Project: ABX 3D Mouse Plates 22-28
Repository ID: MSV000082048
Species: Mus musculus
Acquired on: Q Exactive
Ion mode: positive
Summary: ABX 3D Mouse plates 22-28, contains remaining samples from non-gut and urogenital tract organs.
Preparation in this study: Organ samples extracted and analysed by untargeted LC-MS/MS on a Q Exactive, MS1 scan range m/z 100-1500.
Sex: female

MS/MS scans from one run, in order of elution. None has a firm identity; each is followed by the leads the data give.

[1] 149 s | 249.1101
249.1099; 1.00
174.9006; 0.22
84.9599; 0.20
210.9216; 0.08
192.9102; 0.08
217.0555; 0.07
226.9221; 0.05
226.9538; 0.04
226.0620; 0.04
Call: Reads as inorganic or metal-containing ion. (p = 0.80)

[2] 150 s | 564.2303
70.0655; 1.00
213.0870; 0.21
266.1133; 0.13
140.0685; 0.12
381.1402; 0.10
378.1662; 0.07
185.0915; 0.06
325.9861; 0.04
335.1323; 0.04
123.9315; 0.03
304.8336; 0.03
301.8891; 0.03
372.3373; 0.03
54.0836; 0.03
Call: Small ions: 70.0655 C4H8N+. Commonly read as 70.0655 (proline immonium), though other structures fit. Formula candidates: C28H35N3NaO8+, score 0.17.

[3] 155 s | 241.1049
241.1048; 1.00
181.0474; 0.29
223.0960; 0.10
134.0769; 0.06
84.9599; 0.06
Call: Ion formula probably C10H18NaO5+. This scan alone may not settle the call. (p = 0.82).
Assigned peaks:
  181.0474 = C7H10NaO4+ (C3H8O lost)
  241.1048 = C10H18NaO5+ precursor

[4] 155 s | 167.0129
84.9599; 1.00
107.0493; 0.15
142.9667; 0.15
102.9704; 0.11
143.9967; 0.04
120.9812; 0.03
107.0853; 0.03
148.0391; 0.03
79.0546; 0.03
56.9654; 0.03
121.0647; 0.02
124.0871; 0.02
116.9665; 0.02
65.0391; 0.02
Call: Likely calcium adduct ion: CaC5H7N2O2+. (p = 0.86)

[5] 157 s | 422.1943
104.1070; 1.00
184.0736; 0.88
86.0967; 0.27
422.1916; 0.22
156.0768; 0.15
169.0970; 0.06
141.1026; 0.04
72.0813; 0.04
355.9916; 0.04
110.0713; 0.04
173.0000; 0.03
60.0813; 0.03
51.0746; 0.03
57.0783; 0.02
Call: Small ions: 156.0768 C6H10N3O2+, 104.1070 C5H14NO+, 86.0967 C5H12N+. Commonly read as 104.1070 (choline), though other structures fit.

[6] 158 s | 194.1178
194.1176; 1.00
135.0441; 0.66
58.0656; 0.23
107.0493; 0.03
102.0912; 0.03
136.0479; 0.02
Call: [M]+ of C11H16NO2; best candidate, uncertain: (4-carboxyphenyl)methyl-trimethylazanium, C[N+](C)(C)Cc1ccc(C(=O)O)cc1. (p = 0.58).
Possible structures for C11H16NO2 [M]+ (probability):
  0.58 (4-carboxyphenyl)methyl-trimethylazanium, C[N+](C)(C)Cc1ccc(C(=O)O)cc1
  0.06 (3-carboxyphenyl)methyl-trimethylazanium, C[N+](C)(C)Cc1cccc(C(=O)O)c1
  0.36 none of these
Assigned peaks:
  58.0656 = C3H8N+ (C8H8O2 lost)
  107.0493 = C7H7O+ (C4H9NO lost)
  135.0441 = C8H7O2+ (C3H9N lost)
  194.1176 = C11H16NO2+ precursor

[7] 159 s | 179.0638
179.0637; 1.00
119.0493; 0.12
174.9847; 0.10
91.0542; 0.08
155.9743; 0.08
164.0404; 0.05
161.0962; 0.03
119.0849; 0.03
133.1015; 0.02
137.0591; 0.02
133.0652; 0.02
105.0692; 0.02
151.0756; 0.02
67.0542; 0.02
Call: Ion formula probably C9H11N2S+. The call may need more than this one scan.

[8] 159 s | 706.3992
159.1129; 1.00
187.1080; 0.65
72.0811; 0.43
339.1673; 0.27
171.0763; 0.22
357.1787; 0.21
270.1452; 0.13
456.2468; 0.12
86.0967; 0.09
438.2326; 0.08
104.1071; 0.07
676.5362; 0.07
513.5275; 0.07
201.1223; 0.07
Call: Ion formula probably C30H56N7O12+. This scan alone may not settle the call. (p = 0.73).
Possible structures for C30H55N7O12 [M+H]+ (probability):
  0.11 CC(C)CC(NC(=O)C(NC(=O)C(CO)NC(=O)C(NC(=O)C(NC(=O)C(N)CO)C(C)C)C(C)O)C(C)C)C(=O)NC(C(=O)O)C(C)O (in silico)
  0.89 none of these
Assigned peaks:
  72.0811 = C4H10N+
  86.0967 = C5H12N+
  104.1071 = C5H14NO+
  159.1129 = C7H15N2O2+
  171.0763 = C7H11N2O3+
  187.1080 = C8H15N2O3+
  339.1673 = C15H23N4O5+

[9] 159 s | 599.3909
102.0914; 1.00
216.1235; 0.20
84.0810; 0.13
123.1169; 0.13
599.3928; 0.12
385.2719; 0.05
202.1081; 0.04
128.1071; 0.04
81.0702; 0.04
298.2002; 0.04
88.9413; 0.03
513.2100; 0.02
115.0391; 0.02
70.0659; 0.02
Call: Small ions: 123.1169 C9H15+, 102.0914 C5H12NO+, 84.0810 C5H10N+. Formula candidates: C31H55N2O9+, score 0.20.

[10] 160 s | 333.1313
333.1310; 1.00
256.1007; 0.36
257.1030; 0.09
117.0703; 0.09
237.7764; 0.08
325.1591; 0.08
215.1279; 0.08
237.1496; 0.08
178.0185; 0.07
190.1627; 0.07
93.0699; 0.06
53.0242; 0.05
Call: Small ions: 117.0703 C9H9+, 93.0699 C7H9+.

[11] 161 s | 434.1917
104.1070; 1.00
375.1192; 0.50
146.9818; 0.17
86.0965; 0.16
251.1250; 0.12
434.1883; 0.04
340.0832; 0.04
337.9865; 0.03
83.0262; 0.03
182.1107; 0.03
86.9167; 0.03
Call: Tentatively the lipid LPC 9:1;O (C17H34NO8P, [M+Na]+). (p = 0.50).
Assigned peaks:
  86.0965 = C5H12N+
  104.1070 = C5H14NO+
  146.9818 = C2H5NaO4P+
  251.1250 = C12H20NaO4+ (C5H14NO4P lost)
  375.1192 = C14H25NaO8P+ (C3H9N lost)
  434.1883 = C17H34NNaO8P+ precursor

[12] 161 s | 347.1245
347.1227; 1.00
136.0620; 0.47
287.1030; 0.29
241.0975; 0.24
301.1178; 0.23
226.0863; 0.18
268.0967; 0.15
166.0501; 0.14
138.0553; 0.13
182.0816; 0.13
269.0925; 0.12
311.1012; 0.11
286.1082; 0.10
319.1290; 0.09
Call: Ion formula probably C17H19N2O6+. (p = 0.57).
Possible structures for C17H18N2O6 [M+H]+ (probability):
  0.14 O=Cc1cc(CCC(=O)O)c(Cc2[nH]c(C=O)cc2CCC(=O)O)[nH]1
  0.86 none of these
Assigned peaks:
  138.0553 = C7H8NO2+
  166.0501 = C8H8NO3+ (C9H11NO3 lost)
  182.0816 = C9H12NO3+ (C8H7NO3 lost)
  226.0863 = C14H12NO2+ (C3H7NO4 lost)
  241.0975 = C14H13N2O2+ (C3H6O4 lost)
  268.0967 = C16H14NO3+ (CH5NO3 lost)
  269.0925 = C15H13N2O3+ (C2H6O3 lost)
  286.1082 = C16H16NO4+ (CH3NO2 lost)
  287.1030 = C15H15N2O4+ (C2H4O2 lost)
  301.1178 = C16H17N2O4+ (CH2O2 lost)
  319.1290 = C16H19N2O5+ (CO lost)
  347.1227 = C17H19N2O6+ precursor

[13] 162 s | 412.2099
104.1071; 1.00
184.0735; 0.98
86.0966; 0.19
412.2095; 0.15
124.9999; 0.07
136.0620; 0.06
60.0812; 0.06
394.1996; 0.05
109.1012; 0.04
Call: Tentatively the lipid LPC 9:1;O (C17H34NO8P, [M+H]+). (p = 0.76).
Assigned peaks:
  60.0812 = C3H10N+
  86.0966 = C5H12N+
  104.1071 = C5H14NO+
  109.1012 = C8H13+
  124.9999 = C2H6O4P+
  184.0735 = C5H15NO4P+
  394.1996 = C17H33NO7P+ (H2O lost)
  412.2095 = C17H35NO8P+ precursor

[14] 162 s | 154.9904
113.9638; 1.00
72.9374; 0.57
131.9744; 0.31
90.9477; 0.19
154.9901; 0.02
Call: Reads as inorganic or metal-containing ion. (p = 0.80)

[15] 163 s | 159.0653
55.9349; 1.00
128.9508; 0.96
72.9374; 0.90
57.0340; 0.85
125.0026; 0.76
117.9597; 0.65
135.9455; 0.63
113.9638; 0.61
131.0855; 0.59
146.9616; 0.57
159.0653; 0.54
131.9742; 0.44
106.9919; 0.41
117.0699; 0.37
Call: Ion formula probably C7H11O4+. This scan alone may not settle the call. Much of the strong signal is not assigned to this ion.

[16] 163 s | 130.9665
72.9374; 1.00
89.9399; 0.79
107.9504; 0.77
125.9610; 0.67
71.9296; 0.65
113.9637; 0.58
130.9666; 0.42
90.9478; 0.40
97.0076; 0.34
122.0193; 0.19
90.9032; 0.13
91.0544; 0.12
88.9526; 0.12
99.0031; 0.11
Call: Likely iron adduct ion: FeC2H5NO2+. (p = 0.97)

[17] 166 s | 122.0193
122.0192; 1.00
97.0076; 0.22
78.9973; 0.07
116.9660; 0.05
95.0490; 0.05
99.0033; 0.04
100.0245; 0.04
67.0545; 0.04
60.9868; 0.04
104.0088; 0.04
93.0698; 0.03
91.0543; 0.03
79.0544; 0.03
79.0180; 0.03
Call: Precursor loses H2O to 104.0088.

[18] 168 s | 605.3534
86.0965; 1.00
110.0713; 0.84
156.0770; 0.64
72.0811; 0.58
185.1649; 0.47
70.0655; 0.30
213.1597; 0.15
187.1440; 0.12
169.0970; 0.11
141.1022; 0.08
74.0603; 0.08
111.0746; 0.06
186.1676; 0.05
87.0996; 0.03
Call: Small ions: 156.0770 C6H10N3O2+, 141.1022 C7H13N2O+, 110.0713 C5H8N3+, 86.0965 C5H12N+, 74.0603 C3H8NO+, 72.0811 C4H10N+, 70.0655 C4H8N+. Commonly read as 110.0713 (histidine immonium), 70.0655 (proline immonium), though other structures fit. Formula candidates: C31H49N4O8+, score 0.09.

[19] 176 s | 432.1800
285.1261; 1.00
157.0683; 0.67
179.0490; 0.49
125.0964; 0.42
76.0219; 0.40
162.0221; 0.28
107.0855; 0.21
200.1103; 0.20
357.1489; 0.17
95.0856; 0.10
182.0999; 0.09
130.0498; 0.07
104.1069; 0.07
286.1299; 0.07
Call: Likely formula C18H29N3O7S ([M+H]+, ion C18H30N3O7S+). Class: Carboxylic acids and derivatives. (p = 0.87).
Assigned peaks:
  76.0219 = C2H6NS+
  95.0856 = C7H11+
  104.1069 = C5H14NO+
  107.0855 = C8H11+
  125.0964 = C8H13O+
  130.0498 = C5H8NO3+
  157.0683 = C8H13OS+
  162.0221 = C5H8NO3S+
  182.0999 = C10H16NS+
  200.1103 = C10H18NOS+
  285.1261 = C13H21N2O3S+ (C5H9NO4 lost)
  357.1489 = C16H25N2O5S+ (C2H5NO2 lost)

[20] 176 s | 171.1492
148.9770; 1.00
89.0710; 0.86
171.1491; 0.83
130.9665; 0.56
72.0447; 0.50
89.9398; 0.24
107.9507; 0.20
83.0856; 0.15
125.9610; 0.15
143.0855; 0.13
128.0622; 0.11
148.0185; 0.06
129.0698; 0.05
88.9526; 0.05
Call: Ion formula probably C9H19N2O+.

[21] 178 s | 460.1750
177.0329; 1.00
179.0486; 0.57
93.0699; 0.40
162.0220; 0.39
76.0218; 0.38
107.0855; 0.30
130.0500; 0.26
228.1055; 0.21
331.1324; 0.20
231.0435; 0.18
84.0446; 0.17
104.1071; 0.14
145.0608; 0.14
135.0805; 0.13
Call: Ion formula probably C19H30N3O8S+. (p = 0.59).
Possible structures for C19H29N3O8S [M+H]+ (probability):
  0.18 CCC=CC=CC(CC(=O)O)SCC(NC(=O)CCC(N)C(=O)O)C(=O)NCC(=O)O (in silico)
  0.82 none of these
Assigned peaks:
  76.0218 = C2H6NS+
  84.0446 = C4H6NO+
  93.0699 = C7H9+
  104.1071 = C5H14NO+
  107.0855 = C8H11+
  130.0500 = C5H8NO3+
  135.0805 = C9H11O+
  145.0608 = C5H9N2O3+
  162.0220 = C5H8NO3S+
  228.1055 = C11H18NO2S+
  331.1324 = C14H23N2O5S+ (C5H7NO3 lost)

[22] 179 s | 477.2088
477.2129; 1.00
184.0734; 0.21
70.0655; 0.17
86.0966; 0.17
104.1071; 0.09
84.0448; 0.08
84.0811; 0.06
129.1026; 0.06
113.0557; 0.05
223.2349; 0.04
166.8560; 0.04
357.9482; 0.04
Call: Small ions: 129.1026 C6H13N2O+, 104.1071 C5H14NO+, 86.0966 C5H12N+, 84.0811 C5H10N+, 84.0448 C4H6NO+, 70.0655 C4H8N+. Commonly read as 104.1071 (choline), 84.0811 (lysine or pipecolate immonium), 84.0448 (glutamate or glutamine fragment), though other structures fit. Formula candidates: C21H29N6O7+, score 0.08.

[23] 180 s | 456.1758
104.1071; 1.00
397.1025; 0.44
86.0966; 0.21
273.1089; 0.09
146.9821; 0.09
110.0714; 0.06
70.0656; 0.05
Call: Precursor loses C3H9N to 397.1025. Formula candidates: C23H26N3O7+, score 0.84. The first would be C23H25N3O7 as [M+H]+. Assuming C23H26N3O7+: fragment formulas: 397.1025 C20H17N2O7+, 273.1089 C11H17N2O6+, 110.0714 C5H8N3+, 104.1071 C5H14NO+, 86.0966 C5H12N+, 70.0656 C4H8N+.

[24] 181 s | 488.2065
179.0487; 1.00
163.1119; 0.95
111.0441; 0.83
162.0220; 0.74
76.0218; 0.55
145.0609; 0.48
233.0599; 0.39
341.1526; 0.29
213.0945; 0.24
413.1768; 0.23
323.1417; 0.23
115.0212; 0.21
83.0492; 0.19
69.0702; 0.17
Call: Ion formula probably C21H34N3O8S+. (p = 0.58).
Assigned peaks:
  69.0702 = C5H9+
  76.0218 = C2H6NS+
  83.0492 = C5H7O+
  111.0441 = C6H7O2+
  115.0212 = C5H7OS+
  145.0609 = C5H9N2O3+
  162.0220 = C5H8NO3S+
  163.1119 = C11H15O+
  213.0945 = C11H17O2S+
  323.1417 = C16H23N2O3S+ (C5H11NO5 lost)
  341.1526 = C16H25N2O4S+ (C5H9NO4 lost)

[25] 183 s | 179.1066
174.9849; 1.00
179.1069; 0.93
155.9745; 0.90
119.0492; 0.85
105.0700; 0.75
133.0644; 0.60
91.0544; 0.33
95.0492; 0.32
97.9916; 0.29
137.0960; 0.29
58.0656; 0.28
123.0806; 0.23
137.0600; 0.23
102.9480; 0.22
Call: The ion is C11H15O2+. (p = 0.99).
Assigned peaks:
  91.0544 = C7H7+ (C4H8O2 lost)
  95.0492 = C6H7O+ (C5H8O lost)
  105.0700 = C8H9+ (C3H6O2 lost)
  119.0492 = C8H7O+ (C3H8O lost)
  123.0806 = C8H11O+ (C3H4O lost)
  133.0644 = C9H9O+ (C2H6O lost)
  137.0600 = C8H9O2+ (C3H6 lost)
  137.0960 = C9H13O+ (C2H2O lost)
  179.1069 = C11H15O2+ precursor

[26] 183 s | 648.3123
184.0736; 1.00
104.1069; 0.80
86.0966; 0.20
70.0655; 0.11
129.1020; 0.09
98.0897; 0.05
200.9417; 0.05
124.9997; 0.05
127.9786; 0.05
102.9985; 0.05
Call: Ion formula probably C28H52NNaO12P+. This ion alone may not settle the call. (p = 0.90).
Assigned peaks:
  70.0655 = C4H8N+
  86.0966 = C5H12N+
  104.1069 = C5H14NO+

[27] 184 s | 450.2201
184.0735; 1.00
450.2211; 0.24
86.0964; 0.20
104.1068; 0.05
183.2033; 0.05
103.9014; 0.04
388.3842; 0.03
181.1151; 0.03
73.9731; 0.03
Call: Small ions: 104.1068 C5H14NO+, 86.0964 C5H12N+.

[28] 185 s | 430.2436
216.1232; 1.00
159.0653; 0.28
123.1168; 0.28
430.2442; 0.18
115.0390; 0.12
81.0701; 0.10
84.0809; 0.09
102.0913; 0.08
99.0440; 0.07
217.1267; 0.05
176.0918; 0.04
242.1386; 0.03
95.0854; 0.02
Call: Likely COC(=O)CCC(=O)OCCN1C(C)(C)CC(OC(=O)CCC(=O)OC)CC1(C)C (C21H35NO8, [M+H]+). (p = 0.78).
Possible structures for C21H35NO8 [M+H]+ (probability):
  0.78 COC(=O)CCC(=O)OCCN1C(C)(C)CC(OC(=O)CCC(=O)OC)CC1(C)C
  0.22 none of these
Assigned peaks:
  81.0701 = C6H9+
  84.0809 = C5H10N+ tetrahydropyridinium (piperidine type)
  99.0440 = C5H7O2+
  102.0913 = C5H12NO+
  115.0390 = C5H7O3+ (piece *C(=O)CCC(=O)OC)
  123.1168 = C9H15+
  159.0653 = C7H11O4+ (piece *CCOC(=O)CCC(=O)OC)
  176.0918 = C7H14NO4+
  216.1232 = C10H18NO4+
  430.2442 = C21H36NO8+ precursor

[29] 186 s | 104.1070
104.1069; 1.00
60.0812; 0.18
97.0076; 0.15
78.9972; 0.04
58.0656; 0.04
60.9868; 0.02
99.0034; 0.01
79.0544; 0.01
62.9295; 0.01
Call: Best structure, with high confidence: Choline, C[N+](C)(C)CCO (C5H14NO, [M]+).
